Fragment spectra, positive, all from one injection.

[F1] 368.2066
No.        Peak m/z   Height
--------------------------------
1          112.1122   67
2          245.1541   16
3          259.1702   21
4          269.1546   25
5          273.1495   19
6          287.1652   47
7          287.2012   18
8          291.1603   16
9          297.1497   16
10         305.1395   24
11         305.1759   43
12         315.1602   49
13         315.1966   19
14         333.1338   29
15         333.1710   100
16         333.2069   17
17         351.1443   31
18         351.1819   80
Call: The ion is C19H30NO6+. Confidence 1.00. tR 6.9 min.
Peaks: m/z 245.1541 C16H21O2+ loss of C3H9NO4 | m/z 259.1702 C17H23O2+ loss of C2H7NO4 | m/z 269.1546 C18H21O2+ loss of CH9NO4 | m/z 273.1495 C17H21O3+ loss of C2H9NO3 | m/z 287.1652 C18H23O3+ loss of CH7NO3 | m/z 297.1497 C19H21O3+ loss of H9NO3 | m/z 305.1395 C17H21O5+ loss of C2H9NO | m/z 305.1759 C18H25O4+ loss of CH5NO2 | m/z 315.1602 C19H23O4+ loss of 2 H2O + NH3

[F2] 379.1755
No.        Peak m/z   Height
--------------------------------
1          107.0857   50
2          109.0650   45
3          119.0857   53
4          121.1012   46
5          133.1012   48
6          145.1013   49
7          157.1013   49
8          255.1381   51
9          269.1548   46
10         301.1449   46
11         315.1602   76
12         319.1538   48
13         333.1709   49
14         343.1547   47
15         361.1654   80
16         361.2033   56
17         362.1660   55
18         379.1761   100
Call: Likely formula C20H26O7 ([M+H]+, ion C20H27O7+). Confidence 0.90. tR 6.9 min.
Candidates for C20H26O7 [M+H]+, with the chance of each: Chaparrinone, CC1=CC(=O)C(O)C2(C)C1CC1OC(=O)CC3C(C)C(O)C4(O)OCC13C42: 0.19 | CC1COC2C1C13OC4OC(=O)CC45C(C(C)(C)C)CC(OC1=O)C35C2O: 0.09 | CC1CC(C)(O)C(=O)C2CC3C(O)C4(C)OC25C(C(=O)OC35CC4C)C1=O: 0.05 | CC1=C(C)C(C2(C)CC3OC(=O)CC4C(C)C(O)C5(O)OCC34C25)OC1=O: 0.04 | something else: 0.63
Peaks: m/z 107.0857 C8H11+ | m/z 109.0650 C7H9O+ | m/z 119.0857 C9H11+ | m/z 121.1012 C9H13+ | m/z 133.1012 C10H13+ | m/z 145.1013 C11H13+ | m/z 157.1013 C12H13+ | m/z 255.1381 C17H19O2+ loss of C3H8O5 | m/z 315.1602 C19H23O4+ loss of CH2O2 + H2O | m/z 319.1538 C18H23O5+ loss of C2H4O2 | m/z 333.1709 C19H25O5+ loss of CH2O2 | m/z 343.1547 C20H23O5+ loss of 2 H2O | m/z 361.1654 C20H25O6+ loss of H2O | m/z 379.1761 C20H27O7+ (precursor)

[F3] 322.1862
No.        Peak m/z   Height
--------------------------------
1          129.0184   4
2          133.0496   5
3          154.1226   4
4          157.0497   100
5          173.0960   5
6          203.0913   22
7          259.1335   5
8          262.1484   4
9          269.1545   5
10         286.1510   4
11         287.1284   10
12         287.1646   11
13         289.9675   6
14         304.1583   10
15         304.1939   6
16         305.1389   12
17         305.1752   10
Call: Best ion formula, uncertain: C14H28NO7+. Confidence 0.65. tR 7.0 min.
Peaks: m/z 129.0184 C5H5O4+ loss of C9H23NO3 | m/z 133.0496 C5H9O4+ loss of C9H19NO3 | m/z 154.1226 C9H16NO+ loss of C5H12O6 | m/z 157.0497 C7H9O4+ loss of C7H19NO3 | m/z 173.0960 C12H13O+ loss of C2H15NO6 | m/z 203.0913 C9H15O5+ loss of C5H13NO2

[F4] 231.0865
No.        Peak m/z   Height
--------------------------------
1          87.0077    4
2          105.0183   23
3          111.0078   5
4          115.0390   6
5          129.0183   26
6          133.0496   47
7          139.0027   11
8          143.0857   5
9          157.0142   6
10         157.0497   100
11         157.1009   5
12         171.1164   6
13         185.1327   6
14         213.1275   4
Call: Likely formula C10H14O6 ([M+H]+, ion C10H15O6+). Confidence 0.71. tR 7.0 min.
Peaks: m/z 87.0077 C3H3O3+ loss of C7H12O3 | m/z 105.0183 C3H5O4+ loss of C7H10O2 | m/z 111.0078 C5H3O3+ loss of C5H12O3 | m/z 115.0390 C5H7O3+ loss of C5H8O3 | m/z 129.0183 C5H5O4+ loss of C5H10O2 | m/z 133.0496 C5H9O4+ loss of C5H6O2 | m/z 157.0142 C6H5O5+ loss of C4H10O | m/z 157.0497 C7H9O4+ loss of C3H6O2

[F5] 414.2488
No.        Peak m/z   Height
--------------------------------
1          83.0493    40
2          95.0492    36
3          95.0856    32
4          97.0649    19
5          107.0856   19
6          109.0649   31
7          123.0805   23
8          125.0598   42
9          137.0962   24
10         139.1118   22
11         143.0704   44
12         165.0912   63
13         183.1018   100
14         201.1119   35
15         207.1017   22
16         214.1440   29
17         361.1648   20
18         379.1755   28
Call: Likely formula C21H35NO7 ([M+H]+, ion C21H36NO7+). Confidence 0.90. tR 7.0 min.
Peaks: m/z 83.0493 C5H7O+ | m/z 95.0492 C6H7O+ | m/z 95.0856 C7H11+ | m/z 97.0649 C6H9O+ | m/z 107.0856 C8H11+ | m/z 109.0649 C7H9O+ | m/z 123.0805 C8H11O+ | m/z 125.0598 C7H9O2+ | m/z 137.0962 C9H13O+ | m/z 139.1118 C9H15O+ | m/z 143.0704 C7H11O3+ | m/z 165.0912 C10H13O2+ | m/z 183.1018 C10H15O3+ | m/z 201.1119 C10H17O4+ | m/z 207.1017 C12H15O3+ | m/z 214.1440 C11H20NO3+

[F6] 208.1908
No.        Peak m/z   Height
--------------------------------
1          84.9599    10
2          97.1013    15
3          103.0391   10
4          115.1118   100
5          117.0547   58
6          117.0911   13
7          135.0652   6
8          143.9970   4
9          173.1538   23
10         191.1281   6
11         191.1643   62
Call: Likely formula C10H22O3 ([M+NH4]+, ion C10H26NO3+). Confidence 0.79. tR 7.1 min.
Candidates for C10H22O3 [M+NH4]+, with the chance of each: 1-(1-butoxypropan-2-yloxy)propan-2-ol, CCCCOCC(C)OCC(C)O: 0.17 | something else: 0.83
Peaks: m/z 97.1013 C7H13+ loss of C3H13NO3 | m/z 115.1118 C7H15O+ loss of C3H11NO2 | m/z 173.1538 C10H21O2+ loss of H2O + NH3 | m/z 191.1643 C10H23O3+ loss of NH3

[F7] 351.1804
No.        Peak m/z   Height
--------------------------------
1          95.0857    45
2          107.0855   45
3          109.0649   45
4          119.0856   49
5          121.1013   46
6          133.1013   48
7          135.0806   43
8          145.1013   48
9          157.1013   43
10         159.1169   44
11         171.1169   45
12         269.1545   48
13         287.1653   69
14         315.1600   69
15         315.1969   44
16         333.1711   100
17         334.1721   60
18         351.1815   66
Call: Likely formula C19H26O6 ([M+H]+, ion C19H27O6+). Confidence 0.89. tR 7.1 min.
Peaks: m/z 95.0857 C7H11+ | m/z 107.0855 C8H11+ | m/z 109.0649 C7H9O+ | m/z 119.0856 C9H11+ | m/z 121.1013 C9H13+ | m/z 133.1013 C10H13+ | m/z 135.0806 C9H11O+ | m/z 145.1013 C11H13+ | m/z 157.1013 C12H13+ loss of C7H14O6 | m/z 159.1169 C12H15+ loss of C7H12O6 | m/z 171.1169 C13H15+ loss of C6H12O6 | m/z 269.1545 C18H21O2+ loss of CH6O4 | m/z 287.1653 C18H23O3+ loss of CH2O2 + H2O | m/z 315.1600 C19H23O4+ loss of 2 H2O | m/z 351.1815 C19H27O6+ (precursor)

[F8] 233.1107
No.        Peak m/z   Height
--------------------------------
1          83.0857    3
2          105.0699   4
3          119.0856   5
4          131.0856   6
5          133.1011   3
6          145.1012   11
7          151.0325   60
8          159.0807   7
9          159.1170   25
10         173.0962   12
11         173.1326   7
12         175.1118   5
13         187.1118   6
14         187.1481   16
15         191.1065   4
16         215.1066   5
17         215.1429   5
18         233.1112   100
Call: Tentatively N-Cyclohexyl-1,3-benzothiazol-2-amine, c1ccc2sc(NC3CCCCC3)nc2c1 or a related isomer (C13H16N2S, [M+H]+). Confidence 0.54. tR 7.1 min.
Candidates for C13H16N2S [M+H]+, with the chance of each: N-Cyclohexyl-1,3-benzothiazol-2-amine, c1ccc2sc(NC3CCCCC3)nc2c1: 0.12 | something else: 0.88
Peaks: m/z 83.0857 C6H11+ loss of C7H6N2S | m/z 105.0699 C8H9+ loss of C5H8N2S | m/z 119.0856 C9H11+ loss of C4H6N2S | m/z 131.0856 C10H11+ loss of C3H6N2S | m/z 133.1011 C10H13+ loss of C3H4N2S | m/z 145.1012 C11H13+ loss of C2H4N2S | m/z 151.0325 C7H7N2S+ loss of C6H10 | m/z 159.1170 C12H15+ loss of CH2N2S | m/z 173.1326 C13H17+ loss of N2S | m/z 233.1112 C13H17N2S+ (precursor)

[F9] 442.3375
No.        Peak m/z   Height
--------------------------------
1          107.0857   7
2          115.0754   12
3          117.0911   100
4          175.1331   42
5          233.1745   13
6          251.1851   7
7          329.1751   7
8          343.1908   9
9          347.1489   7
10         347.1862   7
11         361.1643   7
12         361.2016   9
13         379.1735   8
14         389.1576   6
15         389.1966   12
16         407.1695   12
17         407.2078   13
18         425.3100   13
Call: Tentatively PPG (7), CC(O)COC(C)COC(C)COC(C)COC(C)COC(C)COC(C)CO or a related isomer (C21H44O8, [M+NH4]+). A better scan would help confirm this. Confidence 0.53. tR 7.2 min.
Candidates for C21H44O8 [M+NH4]+, with the chance of each: PPG (7), CC(O)COC(C)COC(C)COC(C)COC(C)COC(C)COC(C)CO: 0.07 | OCCCOCCCOCCCOCCCOCCCOCCCOCCCO: 0.03 | something else: 0.90
Peaks: m/z 107.0857 C8H11+ | m/z 115.0754 C6H11O2+ | m/z 117.0911 C6H13O2+ | m/z 175.1331 C9H19O3+ | m/z 233.1745 C12H25O4+ | m/z 251.1851 C12H27O5+ loss of C9H21NO3 | m/z 425.3100 C21H45O8+ loss of NH3

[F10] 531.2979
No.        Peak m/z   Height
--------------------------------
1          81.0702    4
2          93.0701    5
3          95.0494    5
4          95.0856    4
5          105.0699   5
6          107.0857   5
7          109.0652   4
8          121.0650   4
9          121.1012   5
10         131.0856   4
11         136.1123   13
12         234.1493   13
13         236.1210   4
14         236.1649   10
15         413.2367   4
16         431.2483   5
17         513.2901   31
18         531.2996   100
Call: Small ions: 136.1123 C9H14N+, 131.0856 C10H11+, 121.1012 C9H13+, 121.0650 C8H9O+, 109.0652 C7H9O+, 107.0857 C8H11+, 105.0699 C8H9+, 95.0856 C7H11+, 95.0494 C6H7O+, 93.0701 C7H9+, 81.0702 C6H9+. No confident formula. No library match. tR 7.2 min.

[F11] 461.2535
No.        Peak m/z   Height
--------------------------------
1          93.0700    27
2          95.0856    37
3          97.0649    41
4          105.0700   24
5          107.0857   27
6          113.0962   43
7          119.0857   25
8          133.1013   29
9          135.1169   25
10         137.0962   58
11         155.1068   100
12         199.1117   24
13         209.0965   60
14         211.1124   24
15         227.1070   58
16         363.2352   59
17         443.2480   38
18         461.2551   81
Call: Likely formula C26H36O7 ([M+H]+, ion C26H37O7+). Confidence 0.85. tR 7.2 min.
Peaks: m/z 93.0700 C7H9+ | m/z 95.0856 C7H11+ | m/z 97.0649 C6H9O+ | m/z 105.0700 C8H9+ | m/z 107.0857 C8H11+ | m/z 113.0962 C7H13O+ | m/z 119.0857 C9H11+ | m/z 133.1013 C10H13+ | m/z 135.1169 C10H15+ | m/z 137.0962 C9H13O+ | m/z 155.1068 C9H15O2+ | m/z 199.1117 C14H15O+ | m/z 209.0965 C15H13O+ | m/z 211.1124 C15H15O+ | m/z 227.1070 C15H15O2+ | m/z 461.2551 C26H37O7+ (precursor)

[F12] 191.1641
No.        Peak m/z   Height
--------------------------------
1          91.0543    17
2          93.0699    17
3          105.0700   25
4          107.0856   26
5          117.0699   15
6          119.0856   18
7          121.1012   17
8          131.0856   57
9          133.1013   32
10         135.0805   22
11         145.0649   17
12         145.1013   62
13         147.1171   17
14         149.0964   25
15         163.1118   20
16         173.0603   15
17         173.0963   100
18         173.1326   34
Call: Best ion formula, uncertain: C10H23O3+. A better scan would help confirm this. Some main peaks are unassigned, so the spectrum may be mixed. tR 7.3 min.

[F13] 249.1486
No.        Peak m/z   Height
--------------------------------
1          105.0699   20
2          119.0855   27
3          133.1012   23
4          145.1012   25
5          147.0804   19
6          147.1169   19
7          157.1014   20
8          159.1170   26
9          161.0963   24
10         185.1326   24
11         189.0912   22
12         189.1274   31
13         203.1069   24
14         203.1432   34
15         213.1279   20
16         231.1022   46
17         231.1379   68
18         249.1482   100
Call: Likely formula C15H20O3 ([M+H]+, ion C15H21O3+). Class: Prenol lipids. Confidence 0.81. tR 7.4 min.
Peaks: m/z 105.0699 C8H9+ loss of C7H12O3 | m/z 119.0855 C9H11+ loss of C6H10O3 | m/z 133.1012 C10H13+ loss of C5H8O3 | m/z 145.1012 C11H13+ loss of C4H8O3 | m/z 147.0804 C10H11O+ loss of C5H10O2 | m/z 147.1169 C11H15+ loss of C4H6O3 | m/z 157.1014 C12H13+ loss of C3H8O3 | m/z 159.1170 C12H15+ loss of C3H6O3 | m/z 161.0963 C11H13O+ loss of C4H8O2 | m/z 185.1326 C14H17+ loss of CH2O2 + H2O | m/z 189.0912 C12H13O2+ loss of C3H8O | m/z 189.1274 C13H17O+ loss of C2H4O2 | m/z 203.1069 C13H15O2+ loss of C2H6O | m/z 203.1432 C14H19O+ loss of CH2O2 | m/z 213.1279 C15H17O+ loss of 2 H2O | m/z 231.1379 C15H19O2+ loss of H2O | m/z 249.1482 C15H21O3+ (precursor)

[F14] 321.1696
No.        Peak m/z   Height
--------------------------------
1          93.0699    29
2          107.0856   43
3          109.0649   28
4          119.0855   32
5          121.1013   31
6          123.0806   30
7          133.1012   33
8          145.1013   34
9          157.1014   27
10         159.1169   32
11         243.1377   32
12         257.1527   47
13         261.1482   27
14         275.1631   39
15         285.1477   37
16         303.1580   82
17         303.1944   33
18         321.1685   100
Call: Likely formula C18H24O5 ([M+H]+, ion C18H25O5+). Confidence 0.90. tR 7.4 min.
Peaks: m/z 93.0699 C7H9+ | m/z 107.0856 C8H11+ | m/z 109.0649 C7H9O+ | m/z 119.0855 C9H11+ | m/z 121.1013 C9H13+ | m/z 123.0806 C8H11O+ loss of C10H14O4 | m/z 133.1012 C10H13+ loss of C8H12O5 | m/z 145.1013 C11H13+ loss of C7H12O5 | m/z 157.1014 C12H13+ loss of C6H12O5 | m/z 159.1169 C12H15+ loss of C6H10O5 | m/z 243.1377 C16H19O2+ loss of C2H6O3 | m/z 261.1482 C16H21O3+ loss of C2H4O2 | m/z 321.1685 C18H25O5+ (precursor)

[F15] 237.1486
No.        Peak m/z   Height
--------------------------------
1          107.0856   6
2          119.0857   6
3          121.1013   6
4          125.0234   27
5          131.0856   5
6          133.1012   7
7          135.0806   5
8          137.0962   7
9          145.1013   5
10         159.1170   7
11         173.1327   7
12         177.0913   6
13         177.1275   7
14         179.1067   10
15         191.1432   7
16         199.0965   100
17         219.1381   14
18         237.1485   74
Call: Likely formula C14H20O3 ([M+H]+, ion C14H21O3+). tR 7.4 min.

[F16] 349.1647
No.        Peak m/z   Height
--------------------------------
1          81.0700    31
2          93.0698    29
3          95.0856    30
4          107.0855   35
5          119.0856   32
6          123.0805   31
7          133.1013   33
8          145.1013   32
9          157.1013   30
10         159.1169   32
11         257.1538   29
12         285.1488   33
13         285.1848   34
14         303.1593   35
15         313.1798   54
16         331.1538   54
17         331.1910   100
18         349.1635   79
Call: Likely formula C19H24O6 ([M+H]+, ion C19H25O6+). Confidence 0.85. tR 7.4 min.
Peaks: m/z 81.0700 C6H9+ | m/z 93.0698 C7H9+ | m/z 95.0856 C7H11+ | m/z 107.0855 C8H11+ | m/z 119.0856 C9H11+ | m/z 123.0805 C8H11O+ | m/z 133.1013 C10H13+ | m/z 145.1013 C11H13+ | m/z 157.1013 C12H13+ loss of C7H12O6 | m/z 159.1169 C12H15+ loss of C7H10O6 | m/z 257.1538 C17H21O2+ loss of C2H4O4 | m/z 285.1488 C18H21O3+ loss of CH2O2 + H2O | m/z 303.1593 C18H23O4+ loss of CH2O2 | m/z 331.1538 C19H23O5+ loss of H2O | m/z 349.1635 C19H25O6+ (precursor)

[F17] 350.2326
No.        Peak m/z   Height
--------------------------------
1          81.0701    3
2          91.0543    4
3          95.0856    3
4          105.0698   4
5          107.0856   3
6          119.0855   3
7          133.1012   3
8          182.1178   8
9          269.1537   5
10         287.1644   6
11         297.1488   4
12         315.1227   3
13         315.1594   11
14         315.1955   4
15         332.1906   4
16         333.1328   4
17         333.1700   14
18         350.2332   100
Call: The ion is C20H32NO4+. Confidence 0.91. tR 7.4 min.
Peaks: m/z 81.0701 C6H9+ | m/z 91.0543 C7H7+ | m/z 95.0856 C7H11+ | m/z 105.0698 C8H9+ | m/z 107.0856 C8H11+ | m/z 119.0855 C9H11+ | m/z 133.1012 C10H13+ | m/z 182.1178 C10H16NO2+ loss of C10H16O2 | m/z 269.1537 C18H21O2+ loss of C2H11NO2 | m/z 287.1644 C18H23O3+ loss of C2H9NO | m/z 315.1955 C20H27O3+ loss of H2O + NH3 | m/z 350.2332 C20H32NO4+ (precursor)

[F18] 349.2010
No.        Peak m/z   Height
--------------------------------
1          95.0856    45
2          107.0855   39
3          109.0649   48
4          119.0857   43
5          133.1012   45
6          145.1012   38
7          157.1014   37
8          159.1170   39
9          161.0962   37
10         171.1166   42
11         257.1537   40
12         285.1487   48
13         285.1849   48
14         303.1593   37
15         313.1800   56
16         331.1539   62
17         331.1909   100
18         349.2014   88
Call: Likely formula C20H28O5 ([M+H]+, ion C20H29O5+). Confidence 0.89. tR 7.4 min.
Peaks: m/z 95.0856 C7H11+ | m/z 107.0855 C8H11+ | m/z 109.0649 C7H9O+ | m/z 119.0857 C9H11+ | m/z 133.1012 C10H13+ | m/z 145.1012 C11H13+ | m/z 157.1014 C12H13+ loss of C8H16O5 | m/z 159.1170 C12H15+ loss of C8H14O5 | m/z 161.0962 C11H13O+ loss of C9H16O4 | m/z 171.1166 C13H15+ loss of C7H14O5 | m/z 257.1537 C17H21O2+ loss of C3H8O3 | m/z 285.1487 C18H21O3+ loss of C2H8O2 | m/z 285.1849 C19H25O2+ loss of CH2O2 + H2O | m/z 303.1593 C18H23O4+ loss of C2H6O | m/z 313.1800 C20H25O3+ loss of 2 H2O | m/z 331.1909 C20H27O4+ loss of H2O | m/z 349.2014 C20H29O5+ (precursor)

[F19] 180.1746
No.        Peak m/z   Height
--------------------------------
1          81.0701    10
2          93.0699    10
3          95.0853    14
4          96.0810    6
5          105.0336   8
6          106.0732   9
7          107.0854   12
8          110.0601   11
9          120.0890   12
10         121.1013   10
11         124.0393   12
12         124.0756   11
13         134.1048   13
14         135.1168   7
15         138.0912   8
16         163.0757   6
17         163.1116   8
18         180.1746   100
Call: The ion is C12H22N+. Possibly formed in the source. tR 7.4 min.

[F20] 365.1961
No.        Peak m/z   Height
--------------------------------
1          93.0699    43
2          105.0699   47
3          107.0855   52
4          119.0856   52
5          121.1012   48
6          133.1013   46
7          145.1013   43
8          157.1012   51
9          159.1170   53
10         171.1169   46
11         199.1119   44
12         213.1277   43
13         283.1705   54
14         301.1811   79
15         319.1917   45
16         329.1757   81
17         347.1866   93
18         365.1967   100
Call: Likely formula C20H28O6 ([M+H]+, ion C20H29O6+). A better scan would help confirm this. Confidence 0.81. tR 7.5 min.
Peaks: m/z 93.0699 C7H9+ | m/z 105.0699 C8H9+ | m/z 107.0855 C8H11+ | m/z 119.0856 C9H11+ | m/z 121.1012 C9H13+ | m/z 133.1013 C10H13+ | m/z 145.1013 C11H13+ | m/z 157.1012 C12H13+ | m/z 159.1170 C12H15+ | m/z 171.1169 C13H15+ loss of C7H14O6 | m/z 199.1119 C14H15O+ loss of C6H14O5 | m/z 213.1277 C15H17O+ loss of C5H12O5 | m/z 283.1705 C19H23O2+ loss of CH6O4 | m/z 329.1757 C20H25O4+ loss of 2 H2O | m/z 347.1866 C20H27O5+ loss of H2O | m/z 365.1967 C20H29O6+ (precursor)

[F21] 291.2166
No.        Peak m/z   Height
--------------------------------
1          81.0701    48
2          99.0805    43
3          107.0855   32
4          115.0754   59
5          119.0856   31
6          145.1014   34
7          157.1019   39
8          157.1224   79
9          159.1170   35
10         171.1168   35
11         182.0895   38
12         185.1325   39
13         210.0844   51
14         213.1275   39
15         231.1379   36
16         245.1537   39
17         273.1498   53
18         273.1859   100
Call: Best ion formula, uncertain: C15H31O5+. A better scan would help confirm this. Confidence 0.74. tR 7.6 min.
Peaks: m/z 81.0701 C6H9+ | m/z 99.0805 C6H11O+ loss of C9H20O4 | m/z 107.0855 C8H11+ loss of C7H20O5 | m/z 115.0754 C6H11O2+ loss of C9H20O3 | m/z 119.0856 C9H11+ loss of C6H20O5 | m/z 145.1014 C11H13+ loss of C4H18O5 | m/z 157.1019 C12H13+ loss of C3H18O5 | m/z 157.1224 C9H17O2+ loss of C6H14O3 | m/z 159.1170 C12H15+ loss of C3H16O5

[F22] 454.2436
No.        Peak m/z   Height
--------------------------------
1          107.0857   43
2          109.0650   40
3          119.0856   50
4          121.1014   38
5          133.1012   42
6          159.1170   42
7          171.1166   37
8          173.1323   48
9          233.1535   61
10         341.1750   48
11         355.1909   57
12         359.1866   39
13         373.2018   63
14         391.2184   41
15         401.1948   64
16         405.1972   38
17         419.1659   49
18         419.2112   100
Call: Likely formula C23H32O8 ([M+NH4]+, ion C23H36NO8+). Confidence 0.96. tR 7.6 min.
Peaks: m/z 107.0857 C8H11+ | m/z 109.0650 C7H9O+ | m/z 119.0856 C9H11+ | m/z 121.1014 C9H13+ | m/z 133.1012 C10H13+ | m/z 159.1170 C12H15+ | m/z 171.1166 C13H15+ | m/z 173.1323 C13H17+ | m/z 233.1535 C15H21O2+ | m/z 341.1750 C21H25O4+ loss of C2H11NO4 | m/z 355.1909 C22H27O4+ loss of CH9NO4 | m/z 359.1866 C21H27O5+ loss of C2H9NO3 | m/z 373.2018 C22H29O5+ loss of CH7NO3

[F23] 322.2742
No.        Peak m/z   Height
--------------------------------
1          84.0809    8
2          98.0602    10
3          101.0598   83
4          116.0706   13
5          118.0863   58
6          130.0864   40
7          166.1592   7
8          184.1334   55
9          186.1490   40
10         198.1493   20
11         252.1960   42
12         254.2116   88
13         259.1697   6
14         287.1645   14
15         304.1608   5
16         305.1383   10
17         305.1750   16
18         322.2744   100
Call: Likely formula C20H35NO2 ([M+H]+, ion C20H36NO2+). Confidence 0.89. tR 7.7 min.
Peaks: m/z 84.0809 C5H10N+ | m/z 98.0602 C5H8NO+ | m/z 101.0598 C5H9O2+ | m/z 116.0706 C5H10NO2+ | m/z 118.0863 C5H12NO2+ | m/z 130.0864 C6H12NO2+ loss of C14H24 | m/z 166.1592 C11H20N+ loss of C9H16O2 | m/z 184.1334 C10H18NO2+ loss of C10H18 | m/z 186.1490 C10H20NO2+ loss of C10H16 | m/z 198.1493 C11H20NO2+ loss of C9H16 | m/z 252.1960 C15H26NO2+ loss of C5H10 | m/z 254.2116 C15H28NO2+ loss of C5H8 | m/z 322.2744 C20H36NO2+ (precursor)

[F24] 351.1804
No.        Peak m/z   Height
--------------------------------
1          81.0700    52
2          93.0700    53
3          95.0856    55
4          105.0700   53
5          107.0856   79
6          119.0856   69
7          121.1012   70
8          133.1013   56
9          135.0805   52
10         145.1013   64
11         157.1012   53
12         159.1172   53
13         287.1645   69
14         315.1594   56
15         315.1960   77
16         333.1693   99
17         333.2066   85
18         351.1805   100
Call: Likely formula C19H26O6 ([M+H]+, ion C19H27O6+). Confidence 0.85. tR 7.8 min.
Peaks: m/z 81.0700 C6H9+ | m/z 93.0700 C7H9+ | m/z 95.0856 C7H11+ | m/z 105.0700 C8H9+ | m/z 107.0856 C8H11+ | m/z 119.0856 C9H11+ | m/z 121.1012 C9H13+ | m/z 133.1013 C10H13+ | m/z 135.0805 C9H11O+ | m/z 145.1013 C11H13+ | m/z 157.1012 C12H13+ loss of C7H14O6 | m/z 159.1172 C12H15+ loss of C7H12O6 | m/z 287.1645 C18H23O3+ loss of CH2O2 + H2O | m/z 315.1594 C19H23O4+ loss of 2 H2O | m/z 333.1693 C19H25O5+ loss of H2O | m/z 351.1805 C19H27O6+ (precursor)

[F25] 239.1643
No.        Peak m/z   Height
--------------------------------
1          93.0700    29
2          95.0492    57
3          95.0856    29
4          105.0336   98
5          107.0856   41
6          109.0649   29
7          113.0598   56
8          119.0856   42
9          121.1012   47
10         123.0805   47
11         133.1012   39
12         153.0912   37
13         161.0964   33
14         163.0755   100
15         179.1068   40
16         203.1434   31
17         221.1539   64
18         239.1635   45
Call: Likely formula C14H22O3 ([M+H]+, ion C14H23O3+). Confidence 0.74. tR 7.8 min.
Peaks: m/z 93.0700 C7H9+ loss of C7H14O3 | m/z 95.0492 C6H7O+ loss of C8H16O2 | m/z 95.0856 C7H11+ loss of C7H12O3 | m/z 105.0336 C7H5O+ loss of C7H18O2 | m/z 107.0856 C8H11+ loss of C6H12O3 | m/z 109.0649 C7H9O+ loss of C7H14O2 | m/z 113.0598 C6H9O2+ loss of C8H14O | m/z 119.0856 C9H11+ loss of C5H12O3 | m/z 121.1012 C9H13+ loss of C5H10O3 | m/z 123.0805 C8H11O+ loss of C6H12O2 | m/z 133.1012 C10H13+ loss of C4H10O3 | m/z 153.0912 C9H13O2+ loss of C5H10O | m/z 161.0964 C11H13O+ loss of C3H10O2 | m/z 179.1068 C11H15O2+ loss of C3H8O | m/z 203.1434 C14H19O+ loss of 2 H2O | m/z 221.1539 C14H21O2+ loss of H2O | m/z 239.1635 C14H23O3+ (precursor)

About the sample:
Source given for the study: environmental samples
Instrument: Q Exactive
Study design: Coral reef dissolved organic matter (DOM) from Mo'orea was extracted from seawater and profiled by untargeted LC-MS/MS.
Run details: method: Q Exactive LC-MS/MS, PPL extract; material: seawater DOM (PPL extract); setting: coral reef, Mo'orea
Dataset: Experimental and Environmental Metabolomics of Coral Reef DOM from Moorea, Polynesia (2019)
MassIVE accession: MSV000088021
